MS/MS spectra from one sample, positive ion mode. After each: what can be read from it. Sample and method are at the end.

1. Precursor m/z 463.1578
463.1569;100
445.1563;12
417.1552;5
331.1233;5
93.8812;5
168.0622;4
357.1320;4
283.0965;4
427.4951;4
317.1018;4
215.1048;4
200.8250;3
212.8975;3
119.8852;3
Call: Tentative composition C23H27O10+. This scan alone may not settle the call. tR 265 s.

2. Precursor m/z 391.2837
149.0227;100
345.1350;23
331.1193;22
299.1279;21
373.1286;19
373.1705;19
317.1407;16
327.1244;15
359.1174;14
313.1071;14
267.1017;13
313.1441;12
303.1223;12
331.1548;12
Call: Tentative composition C24H39O4+. tR 265 s.

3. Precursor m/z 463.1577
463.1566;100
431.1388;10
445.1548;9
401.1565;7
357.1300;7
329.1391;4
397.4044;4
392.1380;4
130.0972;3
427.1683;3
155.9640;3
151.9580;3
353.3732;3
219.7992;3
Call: Tentative composition C23H27O10+. This scan alone may not settle the call. tR 267 s.

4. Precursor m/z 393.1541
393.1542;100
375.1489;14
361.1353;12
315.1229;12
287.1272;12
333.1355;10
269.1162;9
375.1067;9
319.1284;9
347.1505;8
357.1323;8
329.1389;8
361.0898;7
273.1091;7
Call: Ion formula C20H25O8+; adduct and structure open. This scan alone may not settle the call. tR 267 s.

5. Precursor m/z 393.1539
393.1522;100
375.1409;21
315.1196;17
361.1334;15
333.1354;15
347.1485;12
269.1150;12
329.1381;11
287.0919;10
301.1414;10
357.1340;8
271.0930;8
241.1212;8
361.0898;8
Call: Tentative composition C20H25O8+. tR 269 s.

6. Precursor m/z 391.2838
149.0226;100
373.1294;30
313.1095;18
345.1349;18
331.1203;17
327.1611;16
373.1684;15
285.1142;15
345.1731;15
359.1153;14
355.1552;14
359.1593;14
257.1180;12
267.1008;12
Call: Tentative composition C24H39O4+. tR 274 s.

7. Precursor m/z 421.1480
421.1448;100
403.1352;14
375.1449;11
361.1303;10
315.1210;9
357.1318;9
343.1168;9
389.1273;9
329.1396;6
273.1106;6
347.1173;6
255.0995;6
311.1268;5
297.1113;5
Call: Ion formula C21H25O9+; adduct and structure open. tR 274 s.

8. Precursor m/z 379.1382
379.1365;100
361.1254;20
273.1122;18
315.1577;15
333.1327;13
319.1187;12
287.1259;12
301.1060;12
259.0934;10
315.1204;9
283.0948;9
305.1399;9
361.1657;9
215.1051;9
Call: Ion C19H23O8+, likely [M+H]+ of C19H22O8; structure open. tR 276 s.

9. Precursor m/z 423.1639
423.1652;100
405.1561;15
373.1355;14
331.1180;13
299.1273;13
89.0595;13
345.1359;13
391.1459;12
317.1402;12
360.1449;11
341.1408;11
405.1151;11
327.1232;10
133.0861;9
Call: Tentative composition C21H27O9+. tR 277 s.

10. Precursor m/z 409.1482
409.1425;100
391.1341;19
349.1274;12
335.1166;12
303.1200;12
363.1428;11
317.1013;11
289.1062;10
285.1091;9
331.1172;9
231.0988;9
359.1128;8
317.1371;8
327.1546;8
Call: Mass differences fit CH2O2 to 363.1428, C2H4O2 to 349.1274. tR 283 s.

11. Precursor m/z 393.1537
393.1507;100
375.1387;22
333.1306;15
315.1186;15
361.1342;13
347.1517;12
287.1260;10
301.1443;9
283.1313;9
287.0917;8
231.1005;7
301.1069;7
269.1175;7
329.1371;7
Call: Tentative composition C20H25O8+. tR 287 s.

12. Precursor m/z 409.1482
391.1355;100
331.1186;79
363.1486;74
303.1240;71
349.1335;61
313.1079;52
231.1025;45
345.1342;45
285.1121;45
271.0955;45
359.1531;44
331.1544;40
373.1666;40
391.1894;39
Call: Formula candidates: C20H24F2N2O3P+, score 0.82. If right, neutral C20H23F2N2O3P, [M+H]+. Assuming C20H24F2N2O3P+: fragment formulas: 345.1342 C18H22N2O3P+, 331.1186 C17H20N2O3P+. tR 288 s.

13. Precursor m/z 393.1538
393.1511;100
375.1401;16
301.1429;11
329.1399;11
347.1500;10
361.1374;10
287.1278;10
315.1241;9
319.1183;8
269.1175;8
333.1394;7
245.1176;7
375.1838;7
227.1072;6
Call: Tentative composition C20H25O8+. tR 289 s.

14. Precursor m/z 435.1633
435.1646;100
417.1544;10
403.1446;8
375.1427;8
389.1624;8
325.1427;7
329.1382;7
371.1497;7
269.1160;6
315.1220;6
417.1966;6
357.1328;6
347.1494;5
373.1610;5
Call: Tentative composition C22H27O9+. tR 290 s.

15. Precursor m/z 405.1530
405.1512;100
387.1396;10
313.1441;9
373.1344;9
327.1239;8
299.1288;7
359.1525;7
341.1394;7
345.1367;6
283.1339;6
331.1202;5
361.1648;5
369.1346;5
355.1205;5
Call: Tentative composition C21H25O8+. tR 292 s.

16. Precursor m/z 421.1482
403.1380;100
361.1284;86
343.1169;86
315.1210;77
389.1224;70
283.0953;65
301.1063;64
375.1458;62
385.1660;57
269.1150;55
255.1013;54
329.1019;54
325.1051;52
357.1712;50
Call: Formula candidates: C22H21N4O5+, score 0.09. tR 298 s.

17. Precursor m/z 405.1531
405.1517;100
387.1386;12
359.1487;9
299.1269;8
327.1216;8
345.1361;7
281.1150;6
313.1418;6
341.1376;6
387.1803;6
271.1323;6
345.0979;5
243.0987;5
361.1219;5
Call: Ion formula C21H25O8+; adduct and structure open. tR 299 s.

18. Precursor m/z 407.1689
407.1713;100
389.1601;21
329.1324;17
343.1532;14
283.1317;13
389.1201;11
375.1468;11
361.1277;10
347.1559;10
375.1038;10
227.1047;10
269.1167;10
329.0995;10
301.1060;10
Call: Mass differences fit CH2O2 + H2O to 343.1532, C6H12O6 to 227.1047. tR 300 s.

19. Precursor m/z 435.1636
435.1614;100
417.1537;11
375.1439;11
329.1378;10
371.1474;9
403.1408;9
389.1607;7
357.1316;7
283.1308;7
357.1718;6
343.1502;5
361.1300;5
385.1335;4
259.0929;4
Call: Ion formula C22H27O9+; adduct and structure open. tR 304 s.

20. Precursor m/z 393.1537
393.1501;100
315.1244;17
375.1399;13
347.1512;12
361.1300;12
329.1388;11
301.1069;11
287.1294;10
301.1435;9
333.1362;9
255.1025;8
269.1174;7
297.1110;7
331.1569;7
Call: Ion formula C20H25O8+; adduct and structure open. This scan alone may not settle the call. tR 308 s.

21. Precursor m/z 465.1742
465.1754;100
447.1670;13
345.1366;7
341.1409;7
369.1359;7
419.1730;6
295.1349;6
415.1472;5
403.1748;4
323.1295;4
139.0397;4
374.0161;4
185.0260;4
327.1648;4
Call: Ion formula C23H29O10+; adduct and structure open. This scan alone may not settle the call. tR 311 s.

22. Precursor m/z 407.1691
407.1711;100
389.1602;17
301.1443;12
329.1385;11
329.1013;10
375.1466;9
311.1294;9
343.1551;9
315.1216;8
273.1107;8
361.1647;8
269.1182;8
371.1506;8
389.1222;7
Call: No confident match or formula. tR 311 s.

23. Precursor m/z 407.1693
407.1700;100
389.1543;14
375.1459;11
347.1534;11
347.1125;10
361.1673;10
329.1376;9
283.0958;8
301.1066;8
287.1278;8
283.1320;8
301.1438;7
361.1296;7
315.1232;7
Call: Ion C21H27O8+, likely [M+H]+ of C21H26O8; structure open. tR 314 s.

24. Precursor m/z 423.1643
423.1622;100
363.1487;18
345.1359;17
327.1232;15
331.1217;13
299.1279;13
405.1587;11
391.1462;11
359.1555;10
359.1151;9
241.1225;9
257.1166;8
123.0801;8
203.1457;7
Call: Ion formula C21H27O9+; adduct and structure open. This scan alone may not settle the call. tR 314 s.

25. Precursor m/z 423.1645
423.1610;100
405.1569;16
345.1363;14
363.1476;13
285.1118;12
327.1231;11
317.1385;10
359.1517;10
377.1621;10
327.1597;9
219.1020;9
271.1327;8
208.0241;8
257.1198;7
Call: Ion formula C21H27O9+; adduct and structure open. This scan alone may not settle the call. tR 320 s.

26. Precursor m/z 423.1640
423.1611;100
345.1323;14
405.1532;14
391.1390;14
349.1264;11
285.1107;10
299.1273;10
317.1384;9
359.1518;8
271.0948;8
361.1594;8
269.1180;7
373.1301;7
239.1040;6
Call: Ion formula C21H27O9+; adduct and structure open. tR 322 s.

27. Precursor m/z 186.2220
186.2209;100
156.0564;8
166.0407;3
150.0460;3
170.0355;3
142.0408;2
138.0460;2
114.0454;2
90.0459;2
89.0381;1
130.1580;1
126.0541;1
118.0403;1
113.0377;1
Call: Fragments with one fitting formula: 130.1580 C8H20N+. tR 322 s.

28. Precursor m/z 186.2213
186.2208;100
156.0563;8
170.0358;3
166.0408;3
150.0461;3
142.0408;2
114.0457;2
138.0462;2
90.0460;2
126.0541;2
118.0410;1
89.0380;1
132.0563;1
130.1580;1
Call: Tentative composition C12H28N+. This spectrum alone may not be enough to confirm it. tR 323 s.

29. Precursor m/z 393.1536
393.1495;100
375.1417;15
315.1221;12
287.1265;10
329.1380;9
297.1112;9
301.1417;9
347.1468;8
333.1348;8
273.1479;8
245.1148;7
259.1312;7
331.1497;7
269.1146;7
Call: Mass differences fit H2O to 375.1417, CH2O2 to 347.1468, CH2O2 + H2O to 329.1380. tR 323 s.

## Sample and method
Source given for the study: environmental samples
Mass spectrometer: Q Exactive
This injection: setting: Eastern Tropical North Pacific, deep water (>500 m); material: deep seawater dissolved organic matter
Data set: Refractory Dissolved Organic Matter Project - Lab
Keywords: dissolved organic matter
